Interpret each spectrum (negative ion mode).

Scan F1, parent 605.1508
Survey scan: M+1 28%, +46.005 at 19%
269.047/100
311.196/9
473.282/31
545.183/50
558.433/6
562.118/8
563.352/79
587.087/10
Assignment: Ion formula probably C28H29O15-. Much of the strong signal is not assigned to this ion. RT = 89.6 min Energy setting: 35.

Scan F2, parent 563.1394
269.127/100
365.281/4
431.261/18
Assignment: Ion formula C26H27O14-; adduct and structure open. A better scan would help confirm this. The spectrum may be mixed. RT = 89.5 min Energy setting: 35.

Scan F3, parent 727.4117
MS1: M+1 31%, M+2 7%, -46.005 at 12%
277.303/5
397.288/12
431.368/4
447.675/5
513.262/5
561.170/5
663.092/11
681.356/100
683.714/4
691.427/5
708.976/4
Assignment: Formula candidates: C47H55N2O5- (35% of fragment height). RT = 88.5 min Energy setting: 35.

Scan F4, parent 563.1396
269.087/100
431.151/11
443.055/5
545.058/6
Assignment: Ion C26H27O14-, likely [M-H]- of C26H28O14; structure open. A better scan would help confirm this. (p = 0.80) The spectrum may be mixed. RT = 89.6 min Energy setting: 35.
Ranked candidates for C26H28O14 [M-H]-: 0.07 Apiin, O=c1cc(-c2ccc(O)cc2)oc2cc(OC3OC(CO)C(O)C(O)C3OC3OCC(O)(CO)C3O)cc(O)c12; 0.05 Ambocin, O=c1c(-c2ccc(O)cc2)coc2cc(OC3OC(COC4OCC(O)(CO)C4O)C(O)C(O)C3O)cc(O)c12; 0.04 lucidin 3-O-beta-primveroside, O=C1c2ccccc2C(=O)c2c1cc(OC1OC(COC3OCC(O)C(O)C3O)C(O)C(O)C1O)c(CO)c2O; 0.84 something else
Peak formulas, by exact mass: 269.087 C9H17O9-

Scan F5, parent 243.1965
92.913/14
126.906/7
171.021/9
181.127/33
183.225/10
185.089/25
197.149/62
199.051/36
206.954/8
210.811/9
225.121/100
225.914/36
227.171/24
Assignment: Ion formula probably C14H27O3-. Much of the strong signal is not assigned to this ion. RT = 88.1 min Energy setting: 35.

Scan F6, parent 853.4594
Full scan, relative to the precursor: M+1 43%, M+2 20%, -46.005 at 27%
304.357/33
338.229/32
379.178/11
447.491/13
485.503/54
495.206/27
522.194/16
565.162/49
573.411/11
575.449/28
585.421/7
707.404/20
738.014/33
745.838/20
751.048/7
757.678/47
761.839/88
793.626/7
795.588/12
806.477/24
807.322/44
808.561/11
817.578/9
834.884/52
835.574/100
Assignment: Ion formula probably C44H69O16-. Much of the strong signal is not assigned to this ion. RT = 88.2 min Energy setting: 35.

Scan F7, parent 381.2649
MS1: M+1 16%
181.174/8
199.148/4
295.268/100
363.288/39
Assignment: Ion formula probably C22H37O5-. Much of the strong signal is not assigned to this ion. RT = 89.5 min Energy setting: 35.

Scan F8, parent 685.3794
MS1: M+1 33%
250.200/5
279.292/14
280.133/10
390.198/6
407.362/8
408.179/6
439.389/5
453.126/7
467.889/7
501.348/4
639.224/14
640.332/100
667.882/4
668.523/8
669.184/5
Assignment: Formula candidates: C29H58N4O12P- (62% of fragment height). RT = 88.9 min Energy setting: 35.

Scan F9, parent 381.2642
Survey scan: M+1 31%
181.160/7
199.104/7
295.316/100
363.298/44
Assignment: Ion formula probably C22H37O5-. Much of the strong signal is not assigned to this ion. RT = 89.5 min Energy setting: 35.

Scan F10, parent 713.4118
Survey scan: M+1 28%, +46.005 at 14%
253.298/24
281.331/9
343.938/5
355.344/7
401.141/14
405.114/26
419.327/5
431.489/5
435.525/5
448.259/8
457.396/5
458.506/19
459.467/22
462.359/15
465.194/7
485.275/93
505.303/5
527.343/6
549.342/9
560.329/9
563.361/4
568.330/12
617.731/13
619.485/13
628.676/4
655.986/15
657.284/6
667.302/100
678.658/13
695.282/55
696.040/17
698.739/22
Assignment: Ion formula probably C37H61O13-. Much of the strong signal is not assigned to this ion. RT = 88.7 min Energy setting: 35.

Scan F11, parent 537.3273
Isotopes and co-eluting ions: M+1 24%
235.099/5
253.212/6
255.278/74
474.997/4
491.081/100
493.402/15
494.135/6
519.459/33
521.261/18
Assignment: Ion formula probably C26H49O11-. A better scan would help confirm this. Much of the strong signal is not assigned to this ion. RT = 89.6 min Energy setting: 35.

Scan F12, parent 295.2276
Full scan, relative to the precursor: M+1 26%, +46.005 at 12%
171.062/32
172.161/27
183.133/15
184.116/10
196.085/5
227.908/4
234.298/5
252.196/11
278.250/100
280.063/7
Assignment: Ion formula probably C18H31O3-. Much of the strong signal is not assigned to this ion. RT = 88.0 min Energy setting: 35.

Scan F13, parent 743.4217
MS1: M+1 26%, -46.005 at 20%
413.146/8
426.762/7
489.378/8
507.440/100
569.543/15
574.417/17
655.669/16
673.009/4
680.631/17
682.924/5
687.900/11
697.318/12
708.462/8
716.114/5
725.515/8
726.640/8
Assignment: Formula candidates: C38H63O14- (27% of fragment height). RT = 88.4 min Energy setting: 35.

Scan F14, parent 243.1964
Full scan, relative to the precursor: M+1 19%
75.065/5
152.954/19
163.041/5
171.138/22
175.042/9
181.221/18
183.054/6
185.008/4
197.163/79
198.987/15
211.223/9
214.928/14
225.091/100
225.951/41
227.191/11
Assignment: Ion formula probably C14H27O3-. Much of the strong signal is not assigned to this ion. RT = 88.0 min Energy setting: 35.

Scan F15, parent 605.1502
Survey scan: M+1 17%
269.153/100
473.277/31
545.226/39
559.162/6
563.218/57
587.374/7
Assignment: Ion formula probably C28H29O15-. A better scan would help confirm this. Much of the strong signal is not assigned to this ion. RT = 89.5 min Energy setting: 35.

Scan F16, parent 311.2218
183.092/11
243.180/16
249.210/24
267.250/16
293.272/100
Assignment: Ion formula probably C18H31O4-. A better scan would help confirm this. Much of the strong signal is not assigned to this ion. RT = 88.1 min Energy setting: 35.

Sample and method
Listed for the study as a whole: Petroselinum crispum, blank sample
Instrument: LTQ-FT (Thermo Fisher Scientific)
Sample: tissue: shoot; organism: Petroselinum crispum; treatment: cultivation shelf grown, 15N labeled; cultivar: Paramount
Title: LC-MS analysis of parsley
Accession: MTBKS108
